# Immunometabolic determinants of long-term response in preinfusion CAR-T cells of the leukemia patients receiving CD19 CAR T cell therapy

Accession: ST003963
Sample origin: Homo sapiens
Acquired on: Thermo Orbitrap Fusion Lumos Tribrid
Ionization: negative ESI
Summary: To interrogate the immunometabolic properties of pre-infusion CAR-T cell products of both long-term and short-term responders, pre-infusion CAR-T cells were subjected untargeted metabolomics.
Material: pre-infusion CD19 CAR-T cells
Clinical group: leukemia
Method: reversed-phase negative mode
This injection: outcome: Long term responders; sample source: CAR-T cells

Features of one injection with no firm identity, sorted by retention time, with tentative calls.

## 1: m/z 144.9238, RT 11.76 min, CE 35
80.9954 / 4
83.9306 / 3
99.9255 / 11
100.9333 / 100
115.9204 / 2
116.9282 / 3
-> Reads as inorganic or metal-containing ion.

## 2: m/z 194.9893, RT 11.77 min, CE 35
116.9952 / 3
128.9954 / 3
130.9920 / 100 [C3F5- (CHFO2 lost)]
154.9923 / 3
166.9919 / 3
194.9889 / 3 [C4HF6O2- (precursor)]
-> Tentative composition C4HF6O2-.
Structure candidates for C4H2F6O2 [M-H]-, most likely first: 3,3,3-trifluoro-2-(trifluoromethyl)propanoic acid, O=C(O)C(C(F)(F)F)C(F)(F)F (28%); something else (72%)

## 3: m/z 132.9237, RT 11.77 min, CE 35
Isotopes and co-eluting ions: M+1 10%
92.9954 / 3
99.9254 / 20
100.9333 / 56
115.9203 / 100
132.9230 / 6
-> Reads as inorganic or metal-containing ion.

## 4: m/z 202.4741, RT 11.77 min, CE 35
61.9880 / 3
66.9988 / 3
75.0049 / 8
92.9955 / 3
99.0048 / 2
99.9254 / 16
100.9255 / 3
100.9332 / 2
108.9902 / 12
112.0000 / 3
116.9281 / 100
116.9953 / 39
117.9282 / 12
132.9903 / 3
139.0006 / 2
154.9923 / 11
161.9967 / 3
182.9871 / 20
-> Reads as multiply charged ion. Another ion of the same compound would help confirm this. The spectrum may be mixed.

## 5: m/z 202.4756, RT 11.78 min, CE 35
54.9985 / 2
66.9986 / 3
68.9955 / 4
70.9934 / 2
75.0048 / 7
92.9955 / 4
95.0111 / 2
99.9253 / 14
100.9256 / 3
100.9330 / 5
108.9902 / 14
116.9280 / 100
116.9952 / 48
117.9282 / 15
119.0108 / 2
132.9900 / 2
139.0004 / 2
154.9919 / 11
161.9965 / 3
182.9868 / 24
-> Reads as multiply charged ion. Another ion of the same compound would help confirm this. The spectrum may be mixed.

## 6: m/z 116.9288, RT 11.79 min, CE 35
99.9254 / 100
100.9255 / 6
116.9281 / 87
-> Reads as inorganic or metal-containing ion. This scan alone may not settle the call.

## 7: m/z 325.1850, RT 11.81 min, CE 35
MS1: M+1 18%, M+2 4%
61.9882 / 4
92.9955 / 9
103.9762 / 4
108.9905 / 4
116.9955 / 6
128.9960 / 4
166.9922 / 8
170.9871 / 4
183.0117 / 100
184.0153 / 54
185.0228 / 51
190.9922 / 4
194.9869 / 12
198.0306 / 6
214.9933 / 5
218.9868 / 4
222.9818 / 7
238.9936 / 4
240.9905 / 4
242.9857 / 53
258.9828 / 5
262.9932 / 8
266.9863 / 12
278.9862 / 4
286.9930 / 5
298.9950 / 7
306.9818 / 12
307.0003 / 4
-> C18H29O3S-; most likely C18H30O3S as [M-H]-. No structure assigned. Some main peaks are unassigned, so the spectrum may be mixed.

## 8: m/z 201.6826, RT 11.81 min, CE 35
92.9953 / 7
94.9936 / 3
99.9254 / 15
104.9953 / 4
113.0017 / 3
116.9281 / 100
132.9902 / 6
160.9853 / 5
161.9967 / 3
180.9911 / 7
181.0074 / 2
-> Reads as inorganic or metal-containing ion. The spectrum may be mixed.

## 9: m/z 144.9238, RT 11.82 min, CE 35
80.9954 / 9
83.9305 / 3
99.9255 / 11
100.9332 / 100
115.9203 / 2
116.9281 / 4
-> Reads as inorganic or metal-containing ion. The spectrum may be mixed.

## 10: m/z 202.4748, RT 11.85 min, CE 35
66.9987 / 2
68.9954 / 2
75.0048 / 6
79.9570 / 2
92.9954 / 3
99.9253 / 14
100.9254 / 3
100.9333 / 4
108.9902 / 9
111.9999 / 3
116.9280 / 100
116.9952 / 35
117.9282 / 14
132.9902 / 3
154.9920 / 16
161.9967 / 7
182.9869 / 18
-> Reads as multiply charged ion. Another ion of the same compound would help confirm this. The spectrum may be mixed.

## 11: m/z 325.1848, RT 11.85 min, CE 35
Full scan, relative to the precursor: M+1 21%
79.9572 / 1
128.9964 / 1
154.9923 / 1
170.0038 / 1
170.9869 / 1
183.0117 / 26 [C8H7O3S- (C10H22 lost)]
184.0195 / 12 [C8H8O3S-•]
197.0274 / 2 [C9H9O3S- (C9H20 lost)]
216.9889 / 1
220.9838 / 1
264.9892 / 1
284.9961 / 1
304.9828 / 1
305.0026 / 1
325.1833 / 100 [C18H29O3S- (precursor)]
-> [M-H]- of C18H30O3S; a weak lead is 4-dodecan-6-ylbenzenesulfonic acid, CCCCCCC(CCCCC)c1ccc(S(=O)(=O)O)cc1 or something close to it. Class: Benzene and substituted derivatives.
Structure candidates for C18H30O3S [M-H]-, most likely first: 4-dodecan-3-ylbenzenesulfonic acid, CCCCCCCCCC(CC)c1ccc(S(=O)(=O)O)cc1 (30%); 4-dodecan-2-ylbenzenesulfonic acid, CCCCCCCCCCC(C)c1ccc(S(=O)(=O)O)cc1 (9%); 4-dodecan-6-ylbenzenesulfonic acid, CCCCCCC(CCCCC)c1ccc(S(=O)(=O)O)cc1 (3%); 4-(4,6,8-trimethylnonan-3-yl)benzenesulfonic acid, CCC(c1ccc(S(=O)(=O)O)cc1)C(C)CC(C)CC(C)C (3%); something else (55%)

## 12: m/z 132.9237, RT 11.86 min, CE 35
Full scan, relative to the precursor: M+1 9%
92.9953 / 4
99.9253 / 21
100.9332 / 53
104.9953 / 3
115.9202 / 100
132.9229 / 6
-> Reads as inorganic or metal-containing ion.

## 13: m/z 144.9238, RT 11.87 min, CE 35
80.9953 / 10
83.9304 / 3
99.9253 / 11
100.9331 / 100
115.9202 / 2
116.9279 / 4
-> Reads as inorganic or metal-containing ion. The spectrum may be mixed.

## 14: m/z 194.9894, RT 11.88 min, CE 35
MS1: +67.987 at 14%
130.9921 / 100 [C3F5- (CHFO2 lost)]
154.9924 / 2
194.9885 / 2 [C4HF6O2- (precursor)]
-> Tentative composition C4HF6O2-.
Structure candidates for C4H2F6O2 [M-H]-, most likely first: 3,3,3-trifluoro-2-(trifluoromethyl)propanoic acid, O=C(O)C(C(F)(F)F)C(F)(F)F (28%); something else (72%)

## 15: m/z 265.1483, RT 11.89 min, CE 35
61.9880 / 33
68.9954 / 5
79.9571 / 4
96.9596 / 100 [HO4S- (C12H24 lost)]
108.9903 / 4
112.9851 / 8
116.9954 / 4
128.9953 / 4
129.9754 / 5
130.9922 / 3
132.9903 / 3
154.9924 / 2
178.9919 / 8
180.0331 / 4
192.9888 / 3
204.9904 / 4
216.9886 / 12
220.9837 / 3
224.9972 / 3
244.9834 / 13
245.0038 / 2
265.1470 / 76 [C12H25O4S- (precursor)]
-> Ion formula C12H25O4S-; adduct and structure open. Class: Organic sulfuric acids and derivatives. This scan alone may not settle the call.

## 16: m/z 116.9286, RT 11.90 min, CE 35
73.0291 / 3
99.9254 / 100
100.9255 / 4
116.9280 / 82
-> Reads as inorganic or metal-containing ion. This scan alone may not settle the call.

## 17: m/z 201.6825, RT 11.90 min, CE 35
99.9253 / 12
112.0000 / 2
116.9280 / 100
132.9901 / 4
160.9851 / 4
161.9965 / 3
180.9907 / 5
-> Reads as inorganic or metal-containing ion. The spectrum may be mixed.

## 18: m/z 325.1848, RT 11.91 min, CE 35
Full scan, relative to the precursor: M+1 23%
61.9879 / 2
68.9953 / 1
92.9954 / 1
121.9436 / 2
128.9964 / 1
154.9919 / 1
170.0035 / 1
170.9867 / 1
183.0114 / 31 [C8H7O3S- (C10H22 lost)]
184.0193 / 7 [C8H8O3S-•]
192.9889 / 1
197.0271 / 3 [C9H9O3S- (C9H20 lost)]
198.0348 / 1
216.9887 / 1
220.9837 / 1
239.0740 / 1
256.9838 / 1
264.9890 / 1
284.9781 / 1
284.9949 / 1
304.9824 / 2
305.0027 / 1
325.1831 / 100 [C18H29O3S- (precursor)]
-> C18H29O3S-; most likely C18H30O3S as [M-H]-. No structure assigned. Class: Benzene and substituted derivatives. This scan alone may not settle the call.
Structure candidates for C18H30O3S [M-H]-, most likely first: 4-dodecan-2-ylbenzenesulfonic acid, CCCCCCCCCCC(C)c1ccc(S(=O)(=O)O)cc1 (27%); 4-dodecan-3-ylbenzenesulfonic acid, CCCCCCCCCC(CC)c1ccc(S(=O)(=O)O)cc1 (9%); Dodecylbenzenesulfonic acid, CCCCCCCCCCCCc1ccc(S(=O)(=O)O)cc1 (3%); something else (61%)

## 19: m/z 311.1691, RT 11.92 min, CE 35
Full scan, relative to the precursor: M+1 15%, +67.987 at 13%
79.9570 / 1
116.9282 / 1
142.9921 / 1
178.9920 / 1
183.0114 / 33 [C8H7O3S- (C9H20 lost)]
184.0193 / 5 [C8H8O3S-•]
197.0272 / 3 [C9H9O3S- (C8H18 lost)]
198.0354 / 1
202.9921 / 1
204.9889 / 1
222.9981 / 1
226.9945 / 1
242.9876 / 1
247.2061 / 1
250.9932 / 1
270.9821 / 1
270.9988 / 1
290.9862 / 3
291.0044 / 1
311.1677 / 100 [C17H27O3S- (precursor)]
-> C17H27O3S-; most likely C17H28O3S as [M-H]-. No structure assigned. Class: Benzene and substituted derivatives.
Structure candidates for C17H28O3S [M-H]-, most likely first: 4-undecan-2-ylbenzenesulfonic acid, CCCCCCCCCC(C)c1ccc(S(=O)(=O)O)cc1 (19%); something else (81%)
